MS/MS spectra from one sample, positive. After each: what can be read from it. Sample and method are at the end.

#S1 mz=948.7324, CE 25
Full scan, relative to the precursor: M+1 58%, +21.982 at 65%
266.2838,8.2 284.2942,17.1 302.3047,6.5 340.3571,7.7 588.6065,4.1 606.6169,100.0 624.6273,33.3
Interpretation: Tentatively the lipid Hex2Cer 40:0;O2 (C52H101NO13, [M+H]+). Confidence 0.56. Eluted at 13.1 min.
Annotated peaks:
  m/z 624.6273 C40H82NO3+
  m/z 606.6169 C40H80NO2+
  m/z 588.6065 C40H78NO+
  m/z 340.3571 C22H46NO+
  m/z 302.3047 C18H40NO2+
  m/z 284.2942 C18H38NO+
  m/z 266.2838 C18H36N+

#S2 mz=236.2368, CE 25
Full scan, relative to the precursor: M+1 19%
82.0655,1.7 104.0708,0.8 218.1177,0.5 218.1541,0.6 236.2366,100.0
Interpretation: Tentative composition C16H30N+. Eluted at 13.0 min.

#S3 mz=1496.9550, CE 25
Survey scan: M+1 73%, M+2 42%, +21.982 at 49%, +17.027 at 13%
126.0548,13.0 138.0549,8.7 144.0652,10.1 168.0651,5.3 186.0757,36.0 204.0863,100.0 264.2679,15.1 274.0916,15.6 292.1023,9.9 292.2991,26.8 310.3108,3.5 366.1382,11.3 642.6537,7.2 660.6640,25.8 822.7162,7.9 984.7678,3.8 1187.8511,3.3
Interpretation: [M+H]+ of C75H137N3O26; a weak lead is GM2 d20:1/24:0, CCCCCCCCCCCCCCCC=CC(O)C(COC1OC(CO)C(OC2OC(CO)C(OC3OC(CO)C(O)C(O)C3NC(C)=O)C(OC3(C(=O)O)CC(O)C(NC(C)=O)C(C(O)C(O)CO)O3)C2O)C(O)C1O)NC(=O)CCCCCCCCCCCCCCCCCCCCCCC or something close to it. Likely class: Sphingolipids. Confidence 0.52. Eluted at 13.1 min.
Ranked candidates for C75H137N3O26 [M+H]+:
  GM2 d20:1/24:0, CCCCCCCCCCCCCCCC=CC(O)C(COC1OC(CO)C(OC2OC(CO)C(OC3OC(CO)C(O)C(O)C3NC(C)=O)C(OC3(C(=O)O)CC(O)C(NC(C)=O)C(C(O)C(O)CO)O3)C2O)C(O)C1O)NC(=O)CCCCCCCCCCCCCCCCCCCCCCC: 0.40
  GM2 d18:1/26:0, CCCCCCCCCCCCCC=CC(O)C(COC1OC(CO)C(OC2OC(CO)C(OC3OC(CO)C(O)C(O)C3NC(C)=O)C(OC3(C(=O)O)CC(O)C(NC(C)=O)C(C(O)C(O)CO)O3)C2O)C(O)C1O)NC(=O)CCCCCCCCCCCCCCCCCCCCCCCCC: 0.10
  something else: 0.50
Annotated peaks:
  m/z 292.2991 C20H38N+
  m/z 292.1023 C11H18NO8+
  m/z 274.0916 C11H16NO7+
  m/z 264.2679 C18H34N+
  m/z 204.0863 C8H14NO5+
  m/z 186.0757 C8H12NO4+
  m/z 168.0651 C8H10NO3+
  m/z 144.0652 C6H10NO3+
  m/z 138.0549 C7H8NO2+
  m/z 126.0548 C6H8NO2+

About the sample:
Species: Homo sapiens
MS platform: ABI Sciex 6600 TripleTOF
Sample: material: Cultured cells; strain: PLC/PRF/5 (PLC) hepatocellular carcinoma cell line; genotype: circLARP2 knockout; chromatography: HILIC; ACQUITY UPLC BEH Amide (100 x 2.1mm,1.7um)
Study: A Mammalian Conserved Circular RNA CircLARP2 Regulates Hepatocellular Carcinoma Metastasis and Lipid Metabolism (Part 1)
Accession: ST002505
